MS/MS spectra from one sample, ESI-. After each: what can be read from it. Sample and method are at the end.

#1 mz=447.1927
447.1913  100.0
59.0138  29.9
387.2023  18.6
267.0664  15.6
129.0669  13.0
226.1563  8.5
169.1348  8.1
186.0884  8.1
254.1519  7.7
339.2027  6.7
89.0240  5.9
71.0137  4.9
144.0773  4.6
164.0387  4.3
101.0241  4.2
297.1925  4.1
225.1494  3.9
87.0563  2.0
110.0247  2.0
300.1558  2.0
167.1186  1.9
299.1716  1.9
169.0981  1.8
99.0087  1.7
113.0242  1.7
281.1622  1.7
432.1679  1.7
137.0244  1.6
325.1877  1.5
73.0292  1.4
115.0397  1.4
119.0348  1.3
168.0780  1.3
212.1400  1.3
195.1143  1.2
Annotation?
Ion formula probably C26H27N2O5-. Estimated probability 0.60. CE 27.5.
Peak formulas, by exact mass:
- m/z 59.0138 C2H3O2-
- m/z 71.0137 C3H3O2-
- m/z 73.0292 C3H5O2-
- m/z 87.0563 C3H7N2O-
- m/z 89.0240 C3H5O3-
- m/z 99.0087 C4H3O3-
- m/z 101.0241 C4H5O3-
- m/z 110.0247 C5H4NO2-
- m/z 113.0242 C5H5O3-
- m/z 115.0397 C5H7O3-
- m/z 119.0348 C4H7O4-
- m/z 129.0669 C5H9N2O2-
- m/z 137.0244 C7H5O3-
- m/z 167.1186 C9H15N2O-
- m/z 169.0981 C8H13N2O2-
- m/z 169.1348 C9H17N2O-
- m/z 195.1143 C10H15N2O2-
- m/z 267.0664 C16H11O4-
- m/z 447.1913 C26H27N2O5- precursor

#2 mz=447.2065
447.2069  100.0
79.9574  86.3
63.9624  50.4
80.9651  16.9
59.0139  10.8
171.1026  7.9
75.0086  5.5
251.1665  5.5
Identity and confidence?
Formula candidates: C22H31N4O4S-, score 0.34; C21H35O8S-, score 0.14. Small ions: 171.1026 C9H15O3-, 75.0086 C2H3O3-, 59.0139 C2H3O2-. CE 27.5.

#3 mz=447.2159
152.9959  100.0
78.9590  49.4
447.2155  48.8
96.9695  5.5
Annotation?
Probably LPA 18:3;O, C21H37O8P, as [M-H]-. Estimated probability 0.80. CE 27.5.
Peak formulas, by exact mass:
- m/z 78.9590 O3P-
- m/z 96.9695 H2O4P-
- m/z 152.9959 C3H6O5P-
- m/z 447.2155 C21H36O8P- precursor

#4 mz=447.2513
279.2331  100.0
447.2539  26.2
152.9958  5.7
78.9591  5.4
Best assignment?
[M-H]- of C22H41O7P; a weak lead is CCCCCC=CCC=CCCCCCCCC(=O)OCC(O)COP(=O)(O)OC or something close to it. Likely class: Glycerophospholipids. Estimated probability 0.56. CE 27.5.
Possible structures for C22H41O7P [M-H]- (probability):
- CCCCCC=CCC=CCCCCCCCC(=O)OCC(O)COP(=O)(O)OC, p=0.56
- CCCCCC=CCC=CCCCCCCCC(=O)OC(CO)COP(=O)(O)OC (in silico), p=0.06
- something else, p=0.38
Peak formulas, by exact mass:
- m/z 78.9591 O3P-
- m/z 152.9958 C3H6O5P-
- m/z 279.2331 C18H31O2-
- m/z 447.2539 C22H40O7P- precursor

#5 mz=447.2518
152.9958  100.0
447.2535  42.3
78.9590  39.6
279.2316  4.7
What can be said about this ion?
Probably LPA 19:2, C22H41O7P, as [M-H]-. Estimated probability 0.85. CE 27.5.
Peak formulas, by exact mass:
- m/z 78.9590 O3P-
- m/z 152.9958 C3H6O5P-
- m/z 447.2535 C22H40O7P- precursor

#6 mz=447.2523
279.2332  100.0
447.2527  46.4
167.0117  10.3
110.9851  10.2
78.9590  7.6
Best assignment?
[M-H]- of C22H41O7P; a weak lead is CCCCCC=CCC=CCCCCCCCC(=O)OCC(O)COP(=O)(O)OC or something close to it. Likely class: Glycerophospholipids. Estimated probability 0.56. CE 27.5.
Possible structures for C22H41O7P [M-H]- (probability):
- CCCCCC=CCC=CCCCCCCCC(=O)OCC(O)COP(=O)(O)OC, p=0.56
- CCCCCC=CCC=CCCCCCCCC(=O)OC(CO)COP(=O)(O)OC (in silico), p=0.06
- something else, p=0.38
Peak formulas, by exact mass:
- m/z 78.9590 O3P-
- m/z 110.9851 CH4O4P-
- m/z 167.0117 C4H8O5P-
- m/z 279.2332 C18H31O2-
- m/z 447.2527 C22H40O7P- precursor

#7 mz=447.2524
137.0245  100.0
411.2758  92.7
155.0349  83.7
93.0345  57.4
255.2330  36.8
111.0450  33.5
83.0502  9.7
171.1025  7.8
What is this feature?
Precursor loses HCl to 411.2758. Small ions: 111.0450 C6H7O2-, 93.0345 C6H5O-, 83.0502 C5H7O-. Commonly read as 93.0345 (phenolate), though other structures fit. CE 27.5.

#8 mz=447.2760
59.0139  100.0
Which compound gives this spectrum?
Ion formula probably C26H39O6-. Estimated probability 0.61. CE 27.5.
Peak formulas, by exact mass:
- m/z 59.0139 C2H3O2-

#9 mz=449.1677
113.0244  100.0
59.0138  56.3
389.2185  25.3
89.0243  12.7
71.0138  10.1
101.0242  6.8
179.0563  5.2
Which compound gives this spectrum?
Ion formula probably C19H29O12-. Estimated probability 0.64. CE 27.5.
Peak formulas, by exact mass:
- m/z 59.0138 C2H3O2-
- m/z 71.0138 C3H3O2-
- m/z 89.0243 C3H5O3-
- m/z 101.0242 C4H5O3-
- m/z 113.0244 C5H5O3-
- m/z 179.0563 C6H11O6-

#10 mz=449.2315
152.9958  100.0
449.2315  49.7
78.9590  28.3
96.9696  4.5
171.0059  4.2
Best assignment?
Tentatively the lipid LPA 18:2;O (C21H39O8P, [M-H]-). Estimated probability 0.94. CE 27.5.
Peak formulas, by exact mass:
- m/z 78.9590 O3P-
- m/z 96.9696 H2O4P-
- m/z 152.9958 C3H6O5P-
- m/z 171.0059 C3H8O6P-
- m/z 449.2315 C21H38O8P- precursor

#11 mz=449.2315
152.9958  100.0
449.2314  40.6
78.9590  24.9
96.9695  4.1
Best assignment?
Tentatively the lipid LPA 18:2;O (C21H39O8P, [M-H]-). Estimated probability 0.94. CE 27.5.
Peak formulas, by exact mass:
- m/z 78.9590 O3P-
- m/z 96.9695 H2O4P-
- m/z 152.9958 C3H6O5P-
- m/z 449.2314 C21H38O8P- precursor

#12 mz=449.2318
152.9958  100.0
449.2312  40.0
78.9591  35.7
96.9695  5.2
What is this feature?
Tentatively the lipid LPA 18:2;O (C21H39O8P, [M-H]-). Estimated probability 0.94. CE 27.5.
Peak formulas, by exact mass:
- m/z 78.9591 O3P-
- m/z 96.9695 H2O4P-
- m/z 152.9958 C3H6O5P-
- m/z 449.2312 C21H38O8P- precursor

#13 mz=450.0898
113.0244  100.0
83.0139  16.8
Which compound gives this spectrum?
Formula candidates: C16H20NO14-, score 0.42; C17H24NO9S2-, score 0.18. Small ions: 113.0244 C5H5O3-, 83.0139 C4H3O2-. Commonly read as 113.0244 (hexuronic acid or hexose fragment), though other structures fit. CE 27.5.

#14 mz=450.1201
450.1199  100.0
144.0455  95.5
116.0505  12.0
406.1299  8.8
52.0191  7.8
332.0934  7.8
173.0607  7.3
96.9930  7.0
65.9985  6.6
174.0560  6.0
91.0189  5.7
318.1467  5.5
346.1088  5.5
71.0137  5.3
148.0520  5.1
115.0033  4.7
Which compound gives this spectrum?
Small ions: 116.0505 C8H6N-, 71.0137 C3H3O2-, 52.0191 C3H2N-. CE 27.5.

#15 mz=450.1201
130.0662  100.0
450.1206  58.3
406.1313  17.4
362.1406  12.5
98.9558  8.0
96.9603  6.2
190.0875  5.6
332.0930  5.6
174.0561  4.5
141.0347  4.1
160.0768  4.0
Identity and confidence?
Formula candidates: C24H20NO8-, score 0.82. If right, neutral C24H21NO8, [M-H]-. Under C24H20NO8-: peaks explained: 406.1313 C23H20NO6-, 362.1406 C22H20NO4-, 332.0930 C20H14NO4-, 190.0875 C11H12NO2-, 174.0561 C10H8NO2-, 160.0768 C10H10NO-, 130.0662 C9H8N-. Precursor loses CO2 to 406.1313. CE 27.5.

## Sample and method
Species named by the depositors: Coptis chinensis
Mass spectrometer: Q Exactive
Study: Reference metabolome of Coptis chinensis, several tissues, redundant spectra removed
